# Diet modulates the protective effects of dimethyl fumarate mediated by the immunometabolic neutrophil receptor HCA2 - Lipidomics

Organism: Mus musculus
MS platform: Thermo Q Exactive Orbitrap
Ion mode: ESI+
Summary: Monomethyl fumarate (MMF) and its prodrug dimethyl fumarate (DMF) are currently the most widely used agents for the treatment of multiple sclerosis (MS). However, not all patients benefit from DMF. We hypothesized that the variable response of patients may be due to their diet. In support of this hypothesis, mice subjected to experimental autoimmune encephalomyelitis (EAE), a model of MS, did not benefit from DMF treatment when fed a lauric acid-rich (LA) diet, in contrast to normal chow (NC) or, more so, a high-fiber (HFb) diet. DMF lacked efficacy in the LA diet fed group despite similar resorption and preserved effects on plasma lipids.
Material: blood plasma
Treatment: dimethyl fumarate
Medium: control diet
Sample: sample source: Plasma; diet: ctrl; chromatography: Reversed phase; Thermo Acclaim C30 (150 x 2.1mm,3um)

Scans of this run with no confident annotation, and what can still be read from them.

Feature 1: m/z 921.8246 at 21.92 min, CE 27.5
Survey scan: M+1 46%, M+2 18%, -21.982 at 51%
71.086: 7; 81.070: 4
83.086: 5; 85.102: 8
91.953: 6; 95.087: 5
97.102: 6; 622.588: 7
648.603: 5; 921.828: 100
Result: Tentative composition C59H110NaO5+.
Peak formulas, by exact mass: 71.086 = C5H11+ | 81.070 = C6H9+ | 83.086 = C6H11+ | 85.102 = C6H13+ | 95.087 = C7H11+ | 97.102 = C7H13+ | 921.828 = precursor

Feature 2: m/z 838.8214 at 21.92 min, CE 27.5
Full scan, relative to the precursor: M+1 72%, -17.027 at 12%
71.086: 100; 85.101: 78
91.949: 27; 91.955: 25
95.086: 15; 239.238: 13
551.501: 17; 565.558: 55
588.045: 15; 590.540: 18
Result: Tentative composition C53H108NO5+. Confidence 0.52.
Peak formulas, by exact mass: 71.086 = C5H11+ | 85.101 = C6H13+ | 95.086 = C7H11+ | 239.238 = C16H31O+ | 565.558 = C37H73O3+

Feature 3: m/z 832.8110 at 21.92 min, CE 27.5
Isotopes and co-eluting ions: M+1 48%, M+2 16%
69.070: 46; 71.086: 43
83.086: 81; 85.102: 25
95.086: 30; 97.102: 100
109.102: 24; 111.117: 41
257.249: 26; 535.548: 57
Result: Tentative composition C54H106NO4+. Confidence 0.69.
Peak formulas, by exact mass: 69.070 = C5H9+ | 71.086 = C5H11+ | 83.086 = C6H11+ | 85.102 = C6H13+ | 95.086 = C7H11+ | 97.102 = C7H13+ | 109.102 = C8H13+ | 111.117 = C8H15+ | 257.249 = C16H33O2+ | 535.548 = C36H71O2+

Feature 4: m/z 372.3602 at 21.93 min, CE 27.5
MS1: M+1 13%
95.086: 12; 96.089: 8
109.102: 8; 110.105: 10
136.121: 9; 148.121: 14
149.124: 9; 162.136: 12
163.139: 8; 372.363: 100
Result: Low-mass fragments fit 109.102 C8H13+, 95.086 C7H11+.

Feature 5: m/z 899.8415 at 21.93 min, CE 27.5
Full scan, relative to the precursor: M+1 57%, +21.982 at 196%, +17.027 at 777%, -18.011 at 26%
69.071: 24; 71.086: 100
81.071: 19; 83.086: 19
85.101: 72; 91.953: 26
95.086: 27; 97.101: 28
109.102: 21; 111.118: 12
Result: Tentative composition C59H111O5+. Another ion of the same compound would help confirm this. Confidence 0.74.
Peak formulas, by exact mass: 69.071 = C5H9+ | 71.086 = C5H11+ | 81.071 = C6H9+ | 83.086 = C6H11+ | 85.101 = C6H13+ | 95.086 = C7H11+ | 97.101 = C7H13+ | 109.102 = C8H13+ | 111.118 = C8H15+

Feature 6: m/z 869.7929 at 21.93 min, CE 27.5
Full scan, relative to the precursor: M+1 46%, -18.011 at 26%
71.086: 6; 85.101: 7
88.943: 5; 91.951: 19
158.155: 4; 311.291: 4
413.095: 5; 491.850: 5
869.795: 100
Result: Tentative composition C55H106NaO5+. Another ion of the same compound would help confirm this.

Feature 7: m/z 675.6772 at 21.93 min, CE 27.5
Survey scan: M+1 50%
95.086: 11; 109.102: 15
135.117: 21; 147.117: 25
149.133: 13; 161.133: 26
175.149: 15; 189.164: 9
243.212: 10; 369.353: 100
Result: Formula candidates: C49H87+ (100% of fragment height); C44H87N2O2+ (100% of fragment height). Top candidate: [M+H]+ of C49H86. Assuming C49H87+: peaks explained: 369.353 C27H45+, 243.212 C18H27+, 189.164 C14H21+, 175.149 C13H19+, 161.133 C12H17+, 149.133 C11H17+, 147.117 C11H15+, 135.117 C10H15+, 109.102 C8H13+, 95.086 C7H11+.

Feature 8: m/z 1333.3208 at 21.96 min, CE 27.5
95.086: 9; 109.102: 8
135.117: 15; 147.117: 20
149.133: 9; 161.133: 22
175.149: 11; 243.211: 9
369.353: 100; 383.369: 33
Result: Low-mass fragments fit 161.133 C12H17+, 149.133 C11H17+, 147.117 C11H15+, 135.117 C10H15+, 109.102 C8H13+, 95.086 C7H11+. The spectrum may be mixed.

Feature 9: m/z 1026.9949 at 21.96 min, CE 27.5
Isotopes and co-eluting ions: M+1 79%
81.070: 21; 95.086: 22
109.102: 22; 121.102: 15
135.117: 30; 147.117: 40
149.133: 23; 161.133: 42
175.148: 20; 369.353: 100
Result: Low-mass fragments fit 161.133 C12H17+, 149.133 C11H17+, 147.117 C11H15+, 135.117 C10H15+, 121.102 C9H13+, 109.102 C8H13+, 95.086 C7H11+, 81.070 C6H9+.

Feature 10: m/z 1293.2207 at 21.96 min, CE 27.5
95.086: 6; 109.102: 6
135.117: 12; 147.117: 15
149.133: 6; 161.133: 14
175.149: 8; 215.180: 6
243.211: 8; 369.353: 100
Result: Low-mass fragments fit 161.133 C12H17+, 149.133 C11H17+, 147.117 C11H15+, 135.117 C10H15+, 109.102 C8H13+, 95.086 C7H11+.

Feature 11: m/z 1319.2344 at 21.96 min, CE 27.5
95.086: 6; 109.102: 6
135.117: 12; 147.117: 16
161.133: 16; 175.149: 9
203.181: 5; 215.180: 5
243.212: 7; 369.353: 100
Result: Likely the lipid CE 18:1 (C45H78O2, [2M+NH4]+). Another ion of the same compound would help confirm this. Confidence 0.72.
Peak formulas, by exact mass: 95.086 = C7H11+ | 109.102 = C8H13+ | 135.117 = C10H15+ | 147.117 = C11H15+ | 161.133 = C12H17+ | 175.149 = C13H19+ | 203.181 = C15H23+ | 215.180 = C16H23+ | 243.212 = C18H27+ | 369.353 = C27H45+

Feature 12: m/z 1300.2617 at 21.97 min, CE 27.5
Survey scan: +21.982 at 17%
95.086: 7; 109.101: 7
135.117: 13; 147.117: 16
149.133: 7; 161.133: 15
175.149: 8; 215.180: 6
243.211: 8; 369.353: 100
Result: Low-mass fragments fit 161.133 C12H17+, 149.133 C11H17+, 147.117 C11H15+, 135.117 C10H15+, 109.101 C8H13+, 95.086 C7H11+.

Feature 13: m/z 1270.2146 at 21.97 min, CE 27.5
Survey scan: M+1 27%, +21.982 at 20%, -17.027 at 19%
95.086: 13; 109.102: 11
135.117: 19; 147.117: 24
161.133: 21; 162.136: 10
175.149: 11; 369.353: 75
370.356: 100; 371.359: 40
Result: Low-mass fragments fit 161.133 C12H17+, 147.117 C11H15+, 135.117 C10H15+, 109.102 C8H13+, 95.086 C7H11+.

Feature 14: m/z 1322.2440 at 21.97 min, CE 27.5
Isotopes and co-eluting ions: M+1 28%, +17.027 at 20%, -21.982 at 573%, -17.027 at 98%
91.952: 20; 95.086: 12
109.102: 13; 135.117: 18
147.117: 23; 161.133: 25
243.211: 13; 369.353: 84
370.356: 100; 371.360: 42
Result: Low-mass fragments fit 161.133 C12H17+, 147.117 C11H15+, 135.117 C10H15+, 109.102 C8H13+, 95.086 C7H11+.

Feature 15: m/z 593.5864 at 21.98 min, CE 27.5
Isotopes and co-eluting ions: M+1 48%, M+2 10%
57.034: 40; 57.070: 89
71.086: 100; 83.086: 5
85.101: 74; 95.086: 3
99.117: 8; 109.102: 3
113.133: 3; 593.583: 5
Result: Formula candidates: C39H77O3+ (93% of fragment height). Top candidate: [M+H]+ of C39H76O3. Assuming C39H77O3+: fragment formulas: 99.117 C7H15+, 85.101 C6H13+, 83.086 C6H11+, 71.086 C5H11+, 57.070 C4H9+, 57.034 C3H5O+.

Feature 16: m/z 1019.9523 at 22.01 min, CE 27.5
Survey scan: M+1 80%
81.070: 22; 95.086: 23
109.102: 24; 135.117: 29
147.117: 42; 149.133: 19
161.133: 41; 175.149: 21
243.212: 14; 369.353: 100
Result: Low-mass fragments fit 161.133 C12H17+, 149.133 C11H17+, 147.117 C11H15+, 135.117 C10H15+, 109.102 C8H13+, 95.086 C7H11+, 81.070 C6H9+.

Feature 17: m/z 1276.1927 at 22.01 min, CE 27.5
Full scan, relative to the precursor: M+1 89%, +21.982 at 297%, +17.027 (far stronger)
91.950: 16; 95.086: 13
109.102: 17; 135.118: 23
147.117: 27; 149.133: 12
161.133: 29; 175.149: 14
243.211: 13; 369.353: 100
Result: Low-mass fragments fit 161.133 C12H17+, 149.133 C11H17+, 147.117 C11H15+, 135.118 C10H15+, 109.102 C8H13+, 95.086 C7H11+.

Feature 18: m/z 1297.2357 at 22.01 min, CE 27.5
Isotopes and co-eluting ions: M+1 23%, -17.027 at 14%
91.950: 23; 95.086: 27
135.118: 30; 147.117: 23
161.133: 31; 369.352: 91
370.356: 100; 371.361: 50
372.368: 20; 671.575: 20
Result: Low-mass fragments fit 161.133 C12H17+, 147.117 C11H15+, 135.118 C10H15+, 95.086 C7H11+.

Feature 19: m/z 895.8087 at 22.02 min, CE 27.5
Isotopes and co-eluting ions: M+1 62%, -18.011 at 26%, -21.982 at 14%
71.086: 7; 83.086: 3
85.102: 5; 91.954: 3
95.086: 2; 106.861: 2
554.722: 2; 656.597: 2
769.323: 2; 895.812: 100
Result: Tentative composition C57H108NaO5+.
Peak formulas, by exact mass: 71.086 = C5H11+ | 83.086 = C6H11+ | 85.102 = C6H13+ | 95.086 = C7H11+ | 895.812 = precursor

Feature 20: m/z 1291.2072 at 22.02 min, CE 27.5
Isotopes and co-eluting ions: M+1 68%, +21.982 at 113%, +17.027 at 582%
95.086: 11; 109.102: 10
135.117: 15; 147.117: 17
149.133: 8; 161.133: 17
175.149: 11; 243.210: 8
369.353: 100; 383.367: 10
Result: Low-mass fragments fit 161.133 C12H17+, 149.133 C11H17+, 147.117 C11H15+, 135.117 C10H15+, 109.102 C8H13+, 95.086 C7H11+.

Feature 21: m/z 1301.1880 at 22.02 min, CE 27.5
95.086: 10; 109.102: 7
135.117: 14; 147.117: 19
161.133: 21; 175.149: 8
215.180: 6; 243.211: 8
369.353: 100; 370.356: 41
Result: Low-mass fragments fit 161.133 C12H17+, 147.117 C11H15+, 135.117 C10H15+, 109.102 C8H13+, 95.086 C7H11+. The spectrum may be mixed.

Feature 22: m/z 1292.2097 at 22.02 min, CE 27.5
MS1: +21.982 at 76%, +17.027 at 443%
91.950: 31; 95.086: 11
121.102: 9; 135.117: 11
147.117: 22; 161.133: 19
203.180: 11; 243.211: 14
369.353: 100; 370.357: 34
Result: Low-mass fragments fit 161.133 C12H17+, 147.117 C11H15+, 135.117 C10H15+, 121.102 C9H13+, 95.086 C7H11+.

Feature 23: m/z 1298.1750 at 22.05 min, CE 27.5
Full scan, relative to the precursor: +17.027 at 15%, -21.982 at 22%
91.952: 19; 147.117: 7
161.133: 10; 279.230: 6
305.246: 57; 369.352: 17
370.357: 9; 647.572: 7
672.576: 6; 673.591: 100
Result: Tentative composition C90H153O4+. Another ion of the same compound would help confirm this. Some main peaks are unassigned, so the spectrum may be mixed.

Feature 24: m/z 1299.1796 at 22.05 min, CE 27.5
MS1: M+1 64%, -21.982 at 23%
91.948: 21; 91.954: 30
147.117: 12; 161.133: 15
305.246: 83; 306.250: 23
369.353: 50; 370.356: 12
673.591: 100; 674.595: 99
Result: Low-mass fragments fit 161.133 C12H17+, 147.117 C11H15+.

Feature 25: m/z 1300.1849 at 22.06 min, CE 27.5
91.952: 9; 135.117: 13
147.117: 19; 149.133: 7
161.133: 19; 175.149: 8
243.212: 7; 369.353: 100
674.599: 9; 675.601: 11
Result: Likely CCCCCCCCCCCCCCCCC(=O)OC1CCC2(C)C(=CCC3C2CCC2(C)C(C(C)CCCC(C)C)CCC32)C1 or a close isomer (C44H78O2, [2M+Na]+). Another ion of the same compound would help confirm this. Confidence 0.78. The spectrum may be mixed.
Peak formulas, by exact mass: 135.117 = C10H15+ | 147.117 = C11H15+ | 149.133 = C11H17+ | 161.133 = C12H17+ | 175.149 = C13H19+ | 243.212 = C18H27+

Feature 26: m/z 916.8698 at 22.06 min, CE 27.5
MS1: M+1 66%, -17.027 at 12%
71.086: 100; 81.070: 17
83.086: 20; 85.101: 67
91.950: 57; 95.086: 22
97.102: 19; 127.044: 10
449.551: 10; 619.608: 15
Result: C59H114NO5+; most likely C59H110O5 as [M+NH4]+. No structure assigned. Confidence 0.78.
Peak formulas, by exact mass: 71.086 = C5H11+ | 81.070 = C6H9+ | 83.086 = C6H11+ | 85.101 = C6H13+ | 95.086 = C7H11+ | 97.102 = C7H13+ | 619.608 = C41H79O3+

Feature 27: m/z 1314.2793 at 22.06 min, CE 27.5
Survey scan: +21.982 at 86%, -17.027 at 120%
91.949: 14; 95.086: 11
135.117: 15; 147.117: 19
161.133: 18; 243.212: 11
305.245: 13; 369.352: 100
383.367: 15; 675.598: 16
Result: Low-mass fragments fit 161.133 C12H17+, 147.117 C11H15+, 135.117 C10H15+, 95.086 C7H11+.

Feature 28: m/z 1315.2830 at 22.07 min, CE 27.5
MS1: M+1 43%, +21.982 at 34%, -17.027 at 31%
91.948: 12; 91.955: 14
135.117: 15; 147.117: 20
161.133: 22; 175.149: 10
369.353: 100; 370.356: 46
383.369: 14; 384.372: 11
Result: Low-mass fragments fit 161.133 C12H17+, 147.117 C11H15+, 135.117 C10H15+.

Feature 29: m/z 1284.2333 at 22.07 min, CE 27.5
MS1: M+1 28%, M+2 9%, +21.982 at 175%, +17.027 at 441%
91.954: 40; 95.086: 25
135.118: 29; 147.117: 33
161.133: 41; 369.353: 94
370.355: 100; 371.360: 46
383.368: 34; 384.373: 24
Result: Low-mass fragments fit 161.133 C12H17+, 147.117 C11H15+, 135.118 C10H15+, 95.086 C7H11+.

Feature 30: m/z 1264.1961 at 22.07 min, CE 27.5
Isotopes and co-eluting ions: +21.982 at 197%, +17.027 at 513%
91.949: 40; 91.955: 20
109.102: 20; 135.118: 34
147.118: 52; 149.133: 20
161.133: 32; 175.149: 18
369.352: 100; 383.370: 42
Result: Low-mass fragments fit 161.133 C12H17+, 149.133 C11H17+, 147.118 C11H15+, 135.118 C10H15+, 109.102 C8H13+.
